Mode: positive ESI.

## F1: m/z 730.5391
[725.5322:100];
[589.5200:39] (C38H69O4+);
[700.5283:34] (C39H75NO7P+);
[362.2785:20] (C19H41NO3P+);
[361.2736:16] (C23H37O3+);
[364.2624:14];
[584.5134:10] (C35H71NO3P+);
[365.2658:8] (C22H37O4+);
[337.2751:8] (C21H37O3+);
[184.0729:8] (C5H15NO4P+);
[559.5116:4] (C37H67O3+)
Interpretation: Ion formula probably C40H77NO8P+. Class: Glycerophospholipids. Confidence 0.73. Observed at 400 s.

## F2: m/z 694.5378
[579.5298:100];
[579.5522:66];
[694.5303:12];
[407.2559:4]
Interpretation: Ion formula probably C37H77NO8P+. This ion alone may not settle the call. Observed at 405 s.

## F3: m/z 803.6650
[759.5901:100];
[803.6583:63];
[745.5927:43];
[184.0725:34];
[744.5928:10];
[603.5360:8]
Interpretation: Ion formula probably C45H92N2O7P+. Observed at 414 s.

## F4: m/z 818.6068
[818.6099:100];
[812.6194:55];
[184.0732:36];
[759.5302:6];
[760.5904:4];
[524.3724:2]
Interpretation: Ion formula probably C48H85NO7P+. Observed at 419 s.

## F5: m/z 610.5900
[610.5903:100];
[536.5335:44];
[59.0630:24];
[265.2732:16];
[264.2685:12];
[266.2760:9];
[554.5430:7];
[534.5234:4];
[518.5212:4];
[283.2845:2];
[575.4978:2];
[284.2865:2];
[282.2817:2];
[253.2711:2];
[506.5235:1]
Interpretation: Likely inorganic or metal-containing ion. This scan alone may not settle the call. Confidence 0.78. Observed at 426 s.

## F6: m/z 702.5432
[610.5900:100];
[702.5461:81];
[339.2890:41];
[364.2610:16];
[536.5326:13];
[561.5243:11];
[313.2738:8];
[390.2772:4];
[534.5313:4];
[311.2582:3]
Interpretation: Ion formula C39H77NO7P+; adduct and structure open. Observed at 426 s.

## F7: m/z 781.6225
[781.6205:100] (C43H87N2NaO6P+ (precursor));
[772.6240:28];
[722.5469:22] (C40H78NNaO6P+);
[598.5531:12];
[184.0735:5]
Interpretation: Ion formula C43H87N2NaO6P+; adduct and structure open. Confidence 0.94. Observed at 427 s.

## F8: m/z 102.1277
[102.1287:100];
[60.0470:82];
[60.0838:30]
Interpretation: Ion formula probably C6H16N+. Observed at 438 s.

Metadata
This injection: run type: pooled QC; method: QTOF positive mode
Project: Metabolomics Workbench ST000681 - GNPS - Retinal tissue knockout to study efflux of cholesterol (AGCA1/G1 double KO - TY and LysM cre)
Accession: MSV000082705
